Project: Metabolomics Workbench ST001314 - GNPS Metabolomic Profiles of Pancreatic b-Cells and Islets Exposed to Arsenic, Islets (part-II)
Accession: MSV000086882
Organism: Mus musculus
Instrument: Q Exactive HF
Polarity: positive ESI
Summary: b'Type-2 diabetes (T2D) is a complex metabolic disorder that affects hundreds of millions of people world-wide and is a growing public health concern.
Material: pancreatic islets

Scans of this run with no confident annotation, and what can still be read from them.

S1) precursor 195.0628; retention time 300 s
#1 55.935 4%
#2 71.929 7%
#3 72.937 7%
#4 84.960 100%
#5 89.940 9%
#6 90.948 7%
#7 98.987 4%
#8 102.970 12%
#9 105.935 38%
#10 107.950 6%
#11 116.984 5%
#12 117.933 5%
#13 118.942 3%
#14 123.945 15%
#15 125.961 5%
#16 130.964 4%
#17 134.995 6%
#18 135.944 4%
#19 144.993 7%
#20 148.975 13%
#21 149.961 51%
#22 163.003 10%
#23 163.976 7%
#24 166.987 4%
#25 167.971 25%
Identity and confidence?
Likely inorganic or metal-containing ion.

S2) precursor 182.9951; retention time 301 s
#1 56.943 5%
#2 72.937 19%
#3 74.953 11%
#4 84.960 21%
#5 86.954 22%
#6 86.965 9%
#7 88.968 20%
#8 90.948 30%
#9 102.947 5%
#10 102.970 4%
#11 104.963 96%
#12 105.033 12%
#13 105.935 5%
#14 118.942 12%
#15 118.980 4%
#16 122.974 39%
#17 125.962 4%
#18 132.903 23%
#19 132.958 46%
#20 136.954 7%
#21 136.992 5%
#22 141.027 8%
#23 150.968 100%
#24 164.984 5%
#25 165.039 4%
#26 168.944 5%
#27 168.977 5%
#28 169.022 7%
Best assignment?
Likely inorganic or metal-containing ion.

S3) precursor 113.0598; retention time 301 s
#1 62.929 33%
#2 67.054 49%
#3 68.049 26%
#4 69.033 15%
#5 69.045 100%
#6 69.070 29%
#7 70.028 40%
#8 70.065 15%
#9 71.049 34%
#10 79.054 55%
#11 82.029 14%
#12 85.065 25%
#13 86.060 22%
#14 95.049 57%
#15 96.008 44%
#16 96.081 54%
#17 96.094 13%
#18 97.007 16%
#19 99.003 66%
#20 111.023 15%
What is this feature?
Losses from the precursor: H2O to 95.049, C2H2O to 71.049, CO2 to 69.070, CH2O2 to 67.054.

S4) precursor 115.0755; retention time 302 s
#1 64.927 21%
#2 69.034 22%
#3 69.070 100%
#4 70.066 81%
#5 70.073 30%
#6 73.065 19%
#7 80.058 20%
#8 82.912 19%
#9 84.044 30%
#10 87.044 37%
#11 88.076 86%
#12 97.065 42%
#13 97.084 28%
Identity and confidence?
Losses from the precursor: H2O to 97.065, C2H4 to 87.044, CH2O2 to 69.070, C2H6O to 69.034.

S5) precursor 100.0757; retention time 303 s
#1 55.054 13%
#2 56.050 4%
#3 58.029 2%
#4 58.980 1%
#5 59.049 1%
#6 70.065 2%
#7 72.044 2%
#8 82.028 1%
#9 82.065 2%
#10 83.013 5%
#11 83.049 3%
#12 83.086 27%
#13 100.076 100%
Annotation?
Composition C5H10NO+; not identified further.

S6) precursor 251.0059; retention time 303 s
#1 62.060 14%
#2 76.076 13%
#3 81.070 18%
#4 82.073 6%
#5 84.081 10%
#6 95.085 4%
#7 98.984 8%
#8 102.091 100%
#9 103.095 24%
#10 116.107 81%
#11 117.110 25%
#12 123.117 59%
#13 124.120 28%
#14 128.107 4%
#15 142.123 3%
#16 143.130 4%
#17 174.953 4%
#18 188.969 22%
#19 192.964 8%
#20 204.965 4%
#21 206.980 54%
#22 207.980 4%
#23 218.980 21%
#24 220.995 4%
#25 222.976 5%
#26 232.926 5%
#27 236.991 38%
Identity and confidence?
Likely inorganic or metal-containing ion. A better scan would help confirm this.

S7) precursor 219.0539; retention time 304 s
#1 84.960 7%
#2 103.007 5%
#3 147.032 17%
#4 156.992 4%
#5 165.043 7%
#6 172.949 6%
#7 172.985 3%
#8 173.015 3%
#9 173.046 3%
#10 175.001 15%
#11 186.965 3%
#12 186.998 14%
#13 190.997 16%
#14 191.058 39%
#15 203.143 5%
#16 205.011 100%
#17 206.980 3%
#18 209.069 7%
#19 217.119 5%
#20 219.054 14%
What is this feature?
Likely calcium adduct ion: CaC7H15O5+. A better scan would help confirm this.

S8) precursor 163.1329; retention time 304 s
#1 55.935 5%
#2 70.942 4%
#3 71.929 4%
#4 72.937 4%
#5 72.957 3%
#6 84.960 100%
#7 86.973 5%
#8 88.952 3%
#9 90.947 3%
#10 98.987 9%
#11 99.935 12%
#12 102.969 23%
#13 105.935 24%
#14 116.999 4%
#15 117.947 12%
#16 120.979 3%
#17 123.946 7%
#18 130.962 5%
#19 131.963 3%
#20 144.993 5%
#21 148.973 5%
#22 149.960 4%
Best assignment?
Likely inorganic or metal-containing ion.
